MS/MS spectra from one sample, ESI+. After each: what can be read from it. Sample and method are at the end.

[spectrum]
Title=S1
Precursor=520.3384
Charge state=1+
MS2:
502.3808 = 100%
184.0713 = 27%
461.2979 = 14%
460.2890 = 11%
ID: Ion formula probably C26H51NO7P+. Some main peaks are unassigned, so the spectrum may be mixed. Observed at 429 s.

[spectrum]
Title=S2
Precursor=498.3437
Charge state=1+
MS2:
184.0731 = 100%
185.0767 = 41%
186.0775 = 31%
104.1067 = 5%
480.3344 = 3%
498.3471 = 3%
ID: Ion formula probably C24H51NO7P+. The selected precursor is its M+2 isotope peak. Observed at 437 s.

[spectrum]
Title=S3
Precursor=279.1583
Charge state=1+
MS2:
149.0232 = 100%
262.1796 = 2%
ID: [M+H]+ of C16H22O4; a weak lead is Dibutyl phthalate, CCCCOC(=O)c1ccccc1C(=O)OCCCC or something close to it. Class: Benzene and substituted derivatives. Observed at 385 s.
Candidates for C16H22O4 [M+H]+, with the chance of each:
Dibutyl phthalate, CCCCOC(=O)c1ccccc1C(=O)OCCCC, p=0.52
Diisobutyl phthalate, CC(C)COC(=O)c1ccccc1C(=O)OCC(C)C, p=0.07
MEHP, CCCCC(CC)COC(=O)c1ccccc1C(=O)O, p=0.05
none of these, p=0.36
Annotated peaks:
149.0232 = C8H5O3+

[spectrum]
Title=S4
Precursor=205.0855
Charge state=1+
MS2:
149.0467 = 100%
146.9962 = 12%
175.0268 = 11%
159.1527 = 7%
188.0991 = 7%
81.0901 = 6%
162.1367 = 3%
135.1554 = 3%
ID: Ion formula probably C12H13O3+. This scan alone may not settle the call. Some main peaks are unassigned, so the spectrum may be mixed. Observed at 426 s.

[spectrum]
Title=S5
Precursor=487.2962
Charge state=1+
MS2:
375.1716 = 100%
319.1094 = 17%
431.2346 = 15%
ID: Tentatively CC(C)(C)c1cc2c(c(C(C)(C)C)c1)OP(=O)(O)Oc1c(cc(C(C)(C)C)cc1C(C)(C)C)C2 (C29H43O4P, [M+H]+). Class: Organic phosphoric acids and derivatives. Observed at 349 s.
Candidates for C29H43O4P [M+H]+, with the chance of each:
CC(C)(C)c1cc2c(c(C(C)(C)C)c1)OP(=O)(O)Oc1c(cc(C(C)(C)C)cc1C(C)(C)C)C2, p=0.53
CC(C)(C)c1ccc2c(C(C)(C)C)c1Cc1c(C(C)(C)C)ccc(c1C(C)(C)C)OP(=O)(O)O2, p=0.04
COP1(=O)Oc2c(cc(C(C)(C)C)cc2C(C)(C)C)-c2cc(C(C)(C)C)cc(C(C)(C)C)c2O1, p=0.04
CC(C)(C)c1cc2c(c(C(C)(C)C)c1)Cc1c(cc(C(C)(C)C)cc1C(C)(C)C)OP(=O)(O)O2, p=0.04
none of these, p=0.35
Annotated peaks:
431.2346 = C25H36O4P+ loss of C4H8
375.1716 = C21H28O4P+
319.1094 = C17H20O4P+

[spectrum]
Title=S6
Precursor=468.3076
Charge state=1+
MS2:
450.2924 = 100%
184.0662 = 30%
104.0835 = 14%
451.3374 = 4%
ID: Ion formula probably C22H47NO7P+. This scan alone may not settle the call. Observed at 380 s.

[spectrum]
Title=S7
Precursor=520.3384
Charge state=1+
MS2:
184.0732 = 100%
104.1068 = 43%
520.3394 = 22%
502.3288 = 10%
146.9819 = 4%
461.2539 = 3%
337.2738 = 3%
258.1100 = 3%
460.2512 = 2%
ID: C26H51NO7P+; most likely C26H50NO7P as [M+H]+. No structure assigned. Observed at 428 s.
Annotated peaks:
520.3394 = precursor
502.3288 = C26H49NO6P+ loss of H2O
184.0732 = C5H15NO4P+
104.1068 = C5H14NO+

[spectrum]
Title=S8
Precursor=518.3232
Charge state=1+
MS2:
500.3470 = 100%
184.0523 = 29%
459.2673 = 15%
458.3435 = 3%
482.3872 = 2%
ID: Ion formula C26H49NO7P+; adduct and structure open. This scan alone may not settle the call. Some main peaks are unassigned, so the spectrum may be mixed. Observed at 384 s.

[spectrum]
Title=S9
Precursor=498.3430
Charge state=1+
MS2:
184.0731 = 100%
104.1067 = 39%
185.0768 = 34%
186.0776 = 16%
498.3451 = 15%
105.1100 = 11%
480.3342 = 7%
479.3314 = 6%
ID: Ion formula probably C24H51NO7P+. The selected precursor is its M+2 isotope peak. Observed at 448 s.

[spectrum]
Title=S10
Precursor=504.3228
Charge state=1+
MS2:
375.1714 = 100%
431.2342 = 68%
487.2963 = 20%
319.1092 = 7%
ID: Ion formula probably C29H47NO4P+. Observed at 347 s.
Candidates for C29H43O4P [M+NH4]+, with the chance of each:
CC(C)(C)c1cc2c(c(C(C)(C)C)c1)OP(=O)(O)Oc1c(cc(C(C)(C)C)cc1C(C)(C)C)C2, p=0.47
none of these, p=0.53
Annotated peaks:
487.2963 = C29H44O4P+ loss of NH3
431.2342 = C25H36O4P+ loss of C4H11N
375.1714 = C21H28O4P+
319.1092 = C17H20O4P+

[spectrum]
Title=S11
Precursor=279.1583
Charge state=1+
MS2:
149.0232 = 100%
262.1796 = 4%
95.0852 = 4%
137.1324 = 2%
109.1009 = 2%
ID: [M+H]+ of C16H22O4; a weak lead is Dibutyl phthalate, CCCCOC(=O)c1ccccc1C(=O)OCCCC or something close to it. Class: Benzene and substituted derivatives. Observed at 421 s.
Candidates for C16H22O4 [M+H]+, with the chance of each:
Dibutyl phthalate, CCCCOC(=O)c1ccccc1C(=O)OCCCC, p=0.52
Diisobutyl phthalate, CC(C)COC(=O)c1ccccc1C(=O)OCC(C)C, p=0.07
MEHP, CCCCC(CC)COC(=O)c1ccccc1C(=O)O, p=0.05
none of these, p=0.36
Annotated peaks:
149.0232 = C8H5O3+

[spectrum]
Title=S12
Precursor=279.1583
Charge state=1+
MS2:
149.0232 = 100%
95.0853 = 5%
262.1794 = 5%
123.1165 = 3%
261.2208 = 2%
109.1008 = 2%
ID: [M+H]+ of C16H22O4; a weak lead is Dibutyl phthalate, CCCCOC(=O)c1ccccc1C(=O)OCCCC or something close to it. Class: Benzene and substituted derivatives. Observed at 442 s.
Candidates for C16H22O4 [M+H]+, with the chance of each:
Dibutyl phthalate, CCCCOC(=O)c1ccccc1C(=O)OCCCC, p=0.51
Diisobutyl phthalate, CC(C)COC(=O)c1ccccc1C(=O)OCC(C)C, p=0.07
MEHP, CCCCC(CC)COC(=O)c1ccccc1C(=O)O, p=0.05
none of these, p=0.37
Annotated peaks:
149.0232 = C8H5O3+
95.0853 = C7H11+

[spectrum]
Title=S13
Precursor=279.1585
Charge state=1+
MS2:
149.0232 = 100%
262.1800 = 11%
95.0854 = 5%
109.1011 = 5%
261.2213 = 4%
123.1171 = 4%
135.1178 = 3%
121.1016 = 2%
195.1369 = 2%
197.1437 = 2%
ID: [M+H]+ of C16H22O4; a weak lead is Dibutyl phthalate, CCCCOC(=O)c1ccccc1C(=O)OCCCC or something close to it. Class: Benzene and substituted derivatives. Observed at 358 s.
Candidates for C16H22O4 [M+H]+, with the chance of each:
Dibutyl phthalate, CCCCOC(=O)c1ccccc1C(=O)OCCCC, p=0.51
Diisobutyl phthalate, CC(C)COC(=O)c1ccccc1C(=O)OCC(C)C, p=0.07
MEHP, CCCCC(CC)COC(=O)c1ccccc1C(=O)O, p=0.05
none of these, p=0.37
Annotated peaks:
149.0232 = C8H5O3+
109.1011 = C8H13+
95.0854 = C7H11+

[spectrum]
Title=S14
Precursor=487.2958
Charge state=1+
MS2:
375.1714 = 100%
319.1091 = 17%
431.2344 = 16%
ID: Tentatively CC(C)(C)c1cc2c(c(C(C)(C)C)c1)OP(=O)(O)Oc1c(cc(C(C)(C)C)cc1C(C)(C)C)C2 (C29H43O4P, [M+H]+). Class: Organic phosphoric acids and derivatives. Observed at 370 s.
Candidates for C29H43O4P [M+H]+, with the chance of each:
CC(C)(C)c1cc2c(c(C(C)(C)C)c1)OP(=O)(O)Oc1c(cc(C(C)(C)C)cc1C(C)(C)C)C2, p=0.53
CC(C)(C)c1ccc2c(C(C)(C)C)c1Cc1c(C(C)(C)C)ccc(c1C(C)(C)C)OP(=O)(O)O2, p=0.04
COP1(=O)Oc2c(cc(C(C)(C)C)cc2C(C)(C)C)-c2cc(C(C)(C)C)cc(C(C)(C)C)c2O1, p=0.04
CC(C)(C)c1cc2c(c(C(C)(C)C)c1)Cc1c(cc(C(C)(C)C)cc1C(C)(C)C)OP(=O)(O)O2, p=0.04
none of these, p=0.35
Annotated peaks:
431.2344 = C25H36O4P+ loss of C4H8
375.1714 = C21H28O4P+
319.1091 = C17H20O4P+

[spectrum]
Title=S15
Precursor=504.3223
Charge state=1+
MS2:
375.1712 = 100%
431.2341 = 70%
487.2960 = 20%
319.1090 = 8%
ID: Ion formula probably C29H47NO4P+. Observed at 376 s.
Candidates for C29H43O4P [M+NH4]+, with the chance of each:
CC(C)(C)c1cc2c(c(C(C)(C)C)c1)OP(=O)(O)Oc1c(cc(C(C)(C)C)cc1C(C)(C)C)C2, p=0.47
none of these, p=0.53
Annotated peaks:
487.2960 = C29H44O4P+ loss of NH3
431.2341 = C25H36O4P+ loss of C4H11N
375.1712 = C21H28O4P+
319.1090 = C17H20O4P+

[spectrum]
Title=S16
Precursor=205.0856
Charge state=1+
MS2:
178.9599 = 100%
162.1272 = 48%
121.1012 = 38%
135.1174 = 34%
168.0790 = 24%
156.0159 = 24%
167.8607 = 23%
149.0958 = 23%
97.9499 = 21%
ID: Ion formula probably C12H13O3+. This scan alone may not settle the call. Observed at 382 s.

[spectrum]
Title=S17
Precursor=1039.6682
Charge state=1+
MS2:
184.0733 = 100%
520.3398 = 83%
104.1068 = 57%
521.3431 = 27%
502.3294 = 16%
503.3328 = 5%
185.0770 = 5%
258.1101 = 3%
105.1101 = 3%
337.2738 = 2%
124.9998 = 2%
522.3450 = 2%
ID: Ion formula probably C52H101N2O14P2+. Class: Glycerophospholipids. Observed at 409 s.
Annotated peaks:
184.0733 = C5H15NO4P+
104.1068 = C5H14NO+

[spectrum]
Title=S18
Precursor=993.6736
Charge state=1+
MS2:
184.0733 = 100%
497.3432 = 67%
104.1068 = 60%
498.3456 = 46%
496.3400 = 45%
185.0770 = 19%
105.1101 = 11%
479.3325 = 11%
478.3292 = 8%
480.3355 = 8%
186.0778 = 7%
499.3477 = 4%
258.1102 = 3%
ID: Ion formula probably C48H101N2O14P2+. The selected precursor is its M+2 isotope peak. Observed at 450 s.

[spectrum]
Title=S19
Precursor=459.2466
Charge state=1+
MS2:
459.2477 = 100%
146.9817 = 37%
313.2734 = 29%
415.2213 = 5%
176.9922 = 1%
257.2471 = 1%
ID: [M+Na]+ of C21H41O7P; a weak lead is C=COP(=O)(O)OCC(O)COC(=O)CCCCCCCCCCCCCCC or something close to it. Class: Glycerophospholipids. Observed at 454 s.
Candidates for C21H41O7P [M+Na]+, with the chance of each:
C=COP(=O)(O)OCC(O)COC(=O)CCCCCCCCCCCCCCC, p=0.25
CCCCCCCCCCCCCCCC(=O)OCC(O)COP1(=O)OCCO1 (in silico), p=0.10
none of these, p=0.65
Annotated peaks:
459.2477 = precursor
415.2213 = C19H37NaO6P+ loss of C2H4O
313.2734 = C19H37O3+
146.9817 = C2H5NaO4P+

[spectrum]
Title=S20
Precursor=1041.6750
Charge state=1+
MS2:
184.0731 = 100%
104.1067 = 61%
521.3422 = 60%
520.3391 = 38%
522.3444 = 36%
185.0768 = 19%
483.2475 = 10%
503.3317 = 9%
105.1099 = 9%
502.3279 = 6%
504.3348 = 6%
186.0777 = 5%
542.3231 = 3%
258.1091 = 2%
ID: Ion formula probably C52H101N2O14P2+. The selected precursor is its M+2 isotope peak. Observed at 414 s.

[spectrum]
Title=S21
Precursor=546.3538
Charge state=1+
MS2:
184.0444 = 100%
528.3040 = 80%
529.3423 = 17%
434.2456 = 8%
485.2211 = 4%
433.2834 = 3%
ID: Ion formula C28H53NO7P+; adduct and structure open. This scan alone may not settle the call. Observed at 424 s.

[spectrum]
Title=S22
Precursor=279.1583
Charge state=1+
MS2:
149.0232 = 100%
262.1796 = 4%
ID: [M+H]+ of C16H22O4; a weak lead is Dibutyl phthalate, CCCCOC(=O)c1ccccc1C(=O)OCCCC or something close to it. Class: Benzene and substituted derivatives. Observed at 377 s.
Candidates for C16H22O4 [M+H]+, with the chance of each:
Dibutyl phthalate, CCCCOC(=O)c1ccccc1C(=O)OCCCC, p=0.52
Diisobutyl phthalate, CC(C)COC(=O)c1ccccc1C(=O)OCC(C)C, p=0.07
MEHP, CCCCC(CC)COC(=O)c1ccccc1C(=O)O, p=0.05
none of these, p=0.36
Annotated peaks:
149.0232 = C8H5O3+

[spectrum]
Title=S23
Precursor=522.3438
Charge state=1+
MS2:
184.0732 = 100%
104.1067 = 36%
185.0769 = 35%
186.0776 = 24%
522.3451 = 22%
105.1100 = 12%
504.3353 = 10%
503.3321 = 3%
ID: A weak lead: LPC 18:2, C26H50NO7P, [M+H]+. The selected precursor is its M+2 isotope peak. Observed at 406 s.

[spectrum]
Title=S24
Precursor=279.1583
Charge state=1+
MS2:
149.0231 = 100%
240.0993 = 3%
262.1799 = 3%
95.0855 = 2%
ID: [M+H]+ of C16H22O4; a weak lead is Dibutyl phthalate, CCCCOC(=O)c1ccccc1C(=O)OCCCC or something close to it. Class: Benzene and substituted derivatives. Observed at 397 s.
Candidates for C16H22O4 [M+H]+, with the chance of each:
Dibutyl phthalate, CCCCOC(=O)c1ccccc1C(=O)OCCCC, p=0.52
Diisobutyl phthalate, CC(C)COC(=O)c1ccccc1C(=O)OCC(C)C, p=0.07
MEHP, CCCCC(CC)COC(=O)c1ccccc1C(=O)O, p=0.05
none of these, p=0.36
Annotated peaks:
149.0231 = C8H5O3+

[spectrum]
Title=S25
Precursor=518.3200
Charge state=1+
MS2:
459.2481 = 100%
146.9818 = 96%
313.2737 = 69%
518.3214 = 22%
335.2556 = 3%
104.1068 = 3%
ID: A weak lead: LPC 16:0, C24H50NO7P, [M+Na]+. Observed at 433 s.
Annotated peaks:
518.3214 = precursor
459.2481 = C21H41NaO7P+ loss of C3H9N
313.2737 = C19H37O3+
146.9818 = C2H5NaO4P+

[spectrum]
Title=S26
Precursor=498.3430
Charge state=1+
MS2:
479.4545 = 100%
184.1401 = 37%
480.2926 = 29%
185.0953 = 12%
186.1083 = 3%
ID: Ion formula probably C27H48NO7+. This scan alone may not settle the call. Some main peaks are unassigned, so the spectrum may be mixed. Observed at 448 s.

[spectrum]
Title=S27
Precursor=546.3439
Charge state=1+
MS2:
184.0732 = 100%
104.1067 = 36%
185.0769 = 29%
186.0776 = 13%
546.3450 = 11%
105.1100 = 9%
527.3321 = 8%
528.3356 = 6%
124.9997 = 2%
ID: Ion formula probably C28H51NO7P+. The selected precursor is its M+2 isotope peak. Observed at 402 s.

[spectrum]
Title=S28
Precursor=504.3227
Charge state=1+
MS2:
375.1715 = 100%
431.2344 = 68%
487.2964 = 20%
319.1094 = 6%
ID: Ion formula probably C29H47NO4P+. Observed at 357 s.
Candidates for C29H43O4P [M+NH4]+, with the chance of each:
CC(C)(C)c1cc2c(c(C(C)(C)C)c1)OP(=O)(O)Oc1c(cc(C(C)(C)C)cc1C(C)(C)C)C2, p=0.47
none of these, p=0.53
Annotated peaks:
487.2964 = C29H44O4P+ loss of NH3
431.2344 = C25H36O4P+ loss of C4H11N
375.1715 = C21H28O4P+
319.1094 = C17H20O4P+

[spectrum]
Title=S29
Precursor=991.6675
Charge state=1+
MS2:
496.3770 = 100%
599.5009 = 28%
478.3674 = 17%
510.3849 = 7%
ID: Ion formula C48H101N2O14P2+; adduct and structure open. This scan alone may not settle the call. Observed at 457 s.

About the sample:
Instrument: LTQ Velos ETD
Run type: pooled QC
Method: LC-MS/MS lipidomics positive mode
Data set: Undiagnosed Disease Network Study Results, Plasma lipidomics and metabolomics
